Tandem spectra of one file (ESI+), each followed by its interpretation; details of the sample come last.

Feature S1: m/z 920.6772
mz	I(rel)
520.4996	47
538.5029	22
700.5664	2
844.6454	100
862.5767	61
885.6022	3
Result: Ion formula probably C48H94N3O13+. This scan alone may not settle the call. tR 2880 s.

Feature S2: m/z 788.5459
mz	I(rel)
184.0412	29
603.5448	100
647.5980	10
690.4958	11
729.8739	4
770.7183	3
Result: Likely formula C42H75O10P ([M+NH4]+, ion C42H79NO10P+). This scan alone may not settle the call. Estimated probability 0.72. tR 2943 s.
Peaks: 603.5448: C36H76O4P+

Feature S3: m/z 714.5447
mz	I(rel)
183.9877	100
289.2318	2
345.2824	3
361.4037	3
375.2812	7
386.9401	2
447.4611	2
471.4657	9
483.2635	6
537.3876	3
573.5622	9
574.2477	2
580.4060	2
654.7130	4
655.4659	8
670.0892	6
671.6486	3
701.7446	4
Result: Ion formula probably C40H77NO7P+. tR 2961 s.

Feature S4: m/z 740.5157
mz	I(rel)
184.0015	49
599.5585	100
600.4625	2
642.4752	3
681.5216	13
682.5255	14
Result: Formula candidates: C41H76NO6P2+ (86% of fragment height). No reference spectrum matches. tR 2964 s.

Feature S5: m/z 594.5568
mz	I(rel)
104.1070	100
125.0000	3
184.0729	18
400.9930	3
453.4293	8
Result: Fragments with one fitting formula: 104.1070 C5H14NO+. Often a marker: 104.1070 (choline); isomers are possible. Formula candidates: C36H72N3O3+ (45% of fragment height). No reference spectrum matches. tR 3059 s.

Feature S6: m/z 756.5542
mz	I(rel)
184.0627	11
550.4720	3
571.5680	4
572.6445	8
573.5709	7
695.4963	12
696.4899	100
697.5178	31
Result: Ion formula probably C42H79NO8P+. This scan alone may not settle the call. tR 3073 s.

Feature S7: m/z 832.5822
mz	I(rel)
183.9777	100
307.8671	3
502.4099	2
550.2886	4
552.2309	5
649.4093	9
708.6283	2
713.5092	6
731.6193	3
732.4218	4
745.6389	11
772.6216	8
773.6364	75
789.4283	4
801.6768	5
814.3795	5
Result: Ion formula probably C48H83NO8P+. This scan alone may not settle the call. tR 3092 s.

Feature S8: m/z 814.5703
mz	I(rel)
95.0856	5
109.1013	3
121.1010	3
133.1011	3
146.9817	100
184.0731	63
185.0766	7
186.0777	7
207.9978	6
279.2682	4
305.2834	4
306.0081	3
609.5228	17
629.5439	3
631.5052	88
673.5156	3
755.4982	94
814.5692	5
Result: Probably PC O-38:6, C46H82NO7P, as [M+Na]+. Estimated probability 0.86. tR 3208 s.
Peaks: 814.5692: C46H82NNaO7P+ precursor | 755.4982: C43H73NaO7P+ loss of C3H9N | 279.2682: C19H35O+ | 207.9978: C3H8NNaO6P+ | 146.9817: C2H5NaO4P+ | 95.0856: C7H11+

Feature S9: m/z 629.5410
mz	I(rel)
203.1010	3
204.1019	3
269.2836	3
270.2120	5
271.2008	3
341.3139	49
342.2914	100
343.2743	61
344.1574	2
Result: Ion formula probably C41H71O4+. What was isolated is the M+2 isotope of that ion. tR 3316 s.

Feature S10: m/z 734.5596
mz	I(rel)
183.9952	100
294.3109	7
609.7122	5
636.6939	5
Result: Formula candidates: C40H82NO6P2+ (62% of fragment height). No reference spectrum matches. tR 3328 s.

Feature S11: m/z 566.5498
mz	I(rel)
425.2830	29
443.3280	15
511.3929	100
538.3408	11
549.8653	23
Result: Ion formula probably C36H72NO3+. This scan alone may not settle the call. tR 3441 s.

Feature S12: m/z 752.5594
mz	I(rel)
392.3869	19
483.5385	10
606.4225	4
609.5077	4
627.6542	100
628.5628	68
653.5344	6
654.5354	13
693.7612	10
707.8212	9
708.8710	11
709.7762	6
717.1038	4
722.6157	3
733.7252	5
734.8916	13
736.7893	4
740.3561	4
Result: Ion formula probably C43H79NO7P+. tR 3484 s.

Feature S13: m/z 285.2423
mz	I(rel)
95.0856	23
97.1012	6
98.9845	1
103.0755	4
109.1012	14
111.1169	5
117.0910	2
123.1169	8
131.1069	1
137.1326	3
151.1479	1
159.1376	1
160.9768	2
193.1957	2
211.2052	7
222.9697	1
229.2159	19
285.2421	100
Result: A weak lead: MG 14:0, C17H34O4, [M+H-H2O]+. Estimated probability 0.59. tR 3564 s.
Peaks: 285.2421: C17H33O3+ precursor | 229.2159: C14H29O2+ loss of C3H4O | 211.2052: C14H27O+ loss of C3H6O2 | 193.1957: C14H25+ loss of C3H8O3 | 151.1479: C11H19+ | 137.1326: C10H17+ | 131.1069: C7H15O2+ | 123.1169: C9H15+ | 117.0910: C6H13O2+ | 111.1169: C8H15+ | 109.1012: C8H13+ | 103.0755: C5H11O2+ | 97.1012: C7H13+ | 95.0856: C7H11+

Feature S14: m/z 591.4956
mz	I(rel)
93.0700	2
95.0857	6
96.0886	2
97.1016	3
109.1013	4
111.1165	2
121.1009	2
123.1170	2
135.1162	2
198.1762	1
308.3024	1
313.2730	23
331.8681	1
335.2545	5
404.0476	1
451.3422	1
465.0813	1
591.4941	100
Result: Ion formula probably C35H68NaO5+. tR 3565 s.
Peaks: 591.4941: C35H68NaO5+ precursor | 335.2545: C19H36NaO3+ | 313.2730: C19H37O3+ | 135.1162: C10H15+ | 123.1170: C9H15+ | 121.1009: C9H13+ | 111.1165: C8H15+ | 109.1013: C8H13+ | 97.1016: C7H13+ | 95.0857: C7H11+ | 93.0700: C7H9+

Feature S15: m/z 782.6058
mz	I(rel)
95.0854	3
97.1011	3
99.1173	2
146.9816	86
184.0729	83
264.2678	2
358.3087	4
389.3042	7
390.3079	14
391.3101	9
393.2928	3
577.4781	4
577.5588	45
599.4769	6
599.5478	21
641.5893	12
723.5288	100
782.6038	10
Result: Losses from the precursor: C2H8NO4P to 641.5893. No formula scored well. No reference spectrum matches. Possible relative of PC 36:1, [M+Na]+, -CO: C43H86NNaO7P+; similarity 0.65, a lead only. tR 3569 s.

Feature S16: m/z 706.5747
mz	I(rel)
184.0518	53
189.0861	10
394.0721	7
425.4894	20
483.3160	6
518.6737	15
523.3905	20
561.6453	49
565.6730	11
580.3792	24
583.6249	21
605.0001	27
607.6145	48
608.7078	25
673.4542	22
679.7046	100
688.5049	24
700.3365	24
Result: Composition C39H81NO7P+; not identified further. This scan alone may not settle the call. tR 3575 s.

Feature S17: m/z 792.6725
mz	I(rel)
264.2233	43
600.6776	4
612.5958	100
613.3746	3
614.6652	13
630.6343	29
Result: Composition C48H90NO7+; not identified further. This scan alone may not settle the call. tR 3580 s.

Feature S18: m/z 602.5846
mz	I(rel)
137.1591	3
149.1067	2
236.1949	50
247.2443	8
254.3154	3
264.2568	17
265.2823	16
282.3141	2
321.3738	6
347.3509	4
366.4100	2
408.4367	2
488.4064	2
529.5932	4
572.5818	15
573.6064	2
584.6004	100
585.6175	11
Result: Composition C40H76NO2+; not identified further. This scan alone may not settle the call. Some main peaks are unassigned, so the spectrum may be mixed. tR 3622 s.

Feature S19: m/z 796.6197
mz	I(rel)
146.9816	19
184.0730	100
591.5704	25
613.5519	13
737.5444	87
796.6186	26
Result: Ion formula probably C44H88NNaO7P+. Estimated probability 0.80. tR 3660 s.
Peaks: 796.6186: C44H88NNaO7P+ precursor | 737.5444: C41H79NaO7P+ loss of C3H9N | 146.9816: C2H5NaO4P+

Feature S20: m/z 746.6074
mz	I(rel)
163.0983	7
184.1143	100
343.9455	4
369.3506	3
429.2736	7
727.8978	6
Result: Ion formula probably C42H85NO7P+. Another ion of the same compound would help confirm this. Some main peaks are unassigned, so the spectrum may be mixed. tR 3674 s.

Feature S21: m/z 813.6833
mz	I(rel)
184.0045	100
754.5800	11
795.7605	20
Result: Ion formula probably C47H94N2O6P+. Another ion of the same compound would help confirm this. tR 3681 s.

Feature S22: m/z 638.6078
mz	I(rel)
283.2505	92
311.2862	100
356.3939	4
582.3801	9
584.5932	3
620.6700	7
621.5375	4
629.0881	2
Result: Ion formula probably C40H80NO4+. tR 3688 s.

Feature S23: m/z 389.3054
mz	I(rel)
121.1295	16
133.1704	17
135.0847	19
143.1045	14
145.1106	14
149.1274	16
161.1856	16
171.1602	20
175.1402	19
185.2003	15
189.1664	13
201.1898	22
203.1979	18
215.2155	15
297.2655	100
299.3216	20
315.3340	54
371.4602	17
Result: Composition C25H41O3+; not identified further. This scan alone may not settle the call. Some main peaks are unassigned, so the spectrum may be mixed. tR 3700 s.

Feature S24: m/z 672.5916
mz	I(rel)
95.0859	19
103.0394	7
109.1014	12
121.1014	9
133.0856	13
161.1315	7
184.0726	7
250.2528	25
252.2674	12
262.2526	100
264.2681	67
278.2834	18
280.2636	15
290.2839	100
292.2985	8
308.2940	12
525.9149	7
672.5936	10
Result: Ion formula probably C43H78NO4+. This scan alone may not settle the call. Estimated probability 0.71. tR 3714 s.
Peaks: 672.5936: C43H78NO4+ precursor | 308.2940: C20H38NO+ | 292.2985: C20H38N+ | 290.2839: C20H36N+ | 280.2636: C18H34NO+ | 278.2834: C19H36N+ | 264.2681: C18H34N+ | 262.2526: C18H32N+ | 252.2674: C17H34N+ | 250.2528: C17H32N+ | 161.1315: C12H17+ | 121.1014: C9H13+ | 109.1014: C8H13+ | 103.0394: C4H7O3+ | 95.0859: C7H11+

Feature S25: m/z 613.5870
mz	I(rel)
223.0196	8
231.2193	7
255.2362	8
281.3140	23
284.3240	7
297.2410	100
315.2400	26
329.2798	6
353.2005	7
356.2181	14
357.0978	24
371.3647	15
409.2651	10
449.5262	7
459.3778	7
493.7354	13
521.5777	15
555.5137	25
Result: Formula candidates: C37H77N2O4+ (44% of fragment height). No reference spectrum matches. tR 3725 s.

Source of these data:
Sample origin: Homo sapiens
Acquired on: LTQ Orbitrap Velos
Preparation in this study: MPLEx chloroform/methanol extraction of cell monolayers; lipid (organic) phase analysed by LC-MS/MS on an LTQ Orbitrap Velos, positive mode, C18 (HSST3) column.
This injection: treatment: mock infection; material: cultured lung cells, lipid extract; method: lipidomics LC-MS/MS, positive mode, C18 column, LTQ Orbitrap Velos; extract: MPLEx chloroform/methanol, organic phase (lipids); time: 7 h; strain: Calu-3
Dataset: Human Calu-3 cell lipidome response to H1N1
Keywords: omics, lipidomics, H7N9
